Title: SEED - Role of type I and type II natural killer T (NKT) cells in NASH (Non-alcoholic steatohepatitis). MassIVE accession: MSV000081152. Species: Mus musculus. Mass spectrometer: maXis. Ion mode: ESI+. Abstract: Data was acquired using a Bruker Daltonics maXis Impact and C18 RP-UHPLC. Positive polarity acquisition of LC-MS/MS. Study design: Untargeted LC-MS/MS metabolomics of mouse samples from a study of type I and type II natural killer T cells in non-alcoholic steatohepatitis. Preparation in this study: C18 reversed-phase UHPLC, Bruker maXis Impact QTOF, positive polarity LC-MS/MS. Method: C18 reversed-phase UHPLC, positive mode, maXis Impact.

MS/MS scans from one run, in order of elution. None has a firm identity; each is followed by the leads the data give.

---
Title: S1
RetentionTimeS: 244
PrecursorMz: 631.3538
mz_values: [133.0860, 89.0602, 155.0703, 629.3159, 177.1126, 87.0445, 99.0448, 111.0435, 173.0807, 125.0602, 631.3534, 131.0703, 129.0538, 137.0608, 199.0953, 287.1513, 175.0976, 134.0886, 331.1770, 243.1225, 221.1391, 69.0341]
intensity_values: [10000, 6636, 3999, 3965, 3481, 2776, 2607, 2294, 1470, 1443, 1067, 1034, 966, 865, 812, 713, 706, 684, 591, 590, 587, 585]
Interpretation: Ion C28H55O15+, likely [M+H]+ of C28H54O15; structure open.
Structure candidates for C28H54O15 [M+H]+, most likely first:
OCCOCCOCCOCCOCCOCCOC1COC2C(OCCOCCOCCOCCOCCO)COC12 (in silico), p=5%
O=C(O)CCCCC(=O)OCCOCCOCCOCCOCCOCCOCCOCCOCCOCCOCCO, p=4%
O=C(CCCCC(=O)OCCOCCOCCOCCOCCOCCO)OCCOCCOCCOCCOCCO (in silico), p=3%
not listed, p=88%
Annotated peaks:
69.0341 = C4H5O+
87.0445 = C4H7O2+
89.0602 = C4H9O2+
99.0448 = C5H7O2+
111.0435 = C6H7O2+
125.0602 = C7H9O2+
129.0538 = C6H9O3+
131.0703 = C6H11O3+
133.0860 = C6H13O3+
137.0608 = C8H9O2+
173.0807 = C8H13O4+
175.0976 = C8H15O4+
221.1391 = C10H21O5+
243.1225 = C12H19O5+
287.1513 = C14H23O6+
331.1770 = C16H27O7+
631.3534 = C28H55O15+ (precursor)

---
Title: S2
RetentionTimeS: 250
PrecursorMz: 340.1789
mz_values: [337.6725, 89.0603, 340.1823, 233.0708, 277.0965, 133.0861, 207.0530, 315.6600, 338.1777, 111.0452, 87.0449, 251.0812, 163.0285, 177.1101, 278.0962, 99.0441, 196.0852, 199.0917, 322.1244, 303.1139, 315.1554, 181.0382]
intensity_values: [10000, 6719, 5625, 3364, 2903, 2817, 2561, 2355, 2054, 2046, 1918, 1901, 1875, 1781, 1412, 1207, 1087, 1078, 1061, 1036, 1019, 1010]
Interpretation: Low-mass fragments fit 111.0452 C6H7O2+, 89.0603 C4H9O2+, 87.0449 C4H7O2+. Commonly read as 89.0603 (polyethylene glycol unit), though other structures fit.

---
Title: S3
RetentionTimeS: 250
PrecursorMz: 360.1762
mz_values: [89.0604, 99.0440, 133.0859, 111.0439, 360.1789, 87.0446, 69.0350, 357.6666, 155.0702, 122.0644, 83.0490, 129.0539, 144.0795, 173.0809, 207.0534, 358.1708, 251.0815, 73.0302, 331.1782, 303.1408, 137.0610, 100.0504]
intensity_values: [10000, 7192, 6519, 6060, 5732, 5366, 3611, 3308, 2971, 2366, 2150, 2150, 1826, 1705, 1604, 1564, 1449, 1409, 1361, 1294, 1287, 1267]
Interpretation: Low-mass fragments fit 137.0610 C8H9O2+, 89.0604 C4H9O2+, 87.0446 C4H7O2+. Commonly read as 89.0604 (polyethylene glycol unit), though other structures fit. Tentative formulas, best first: C15H26N3O7+ (score 0.16, explains 63%).
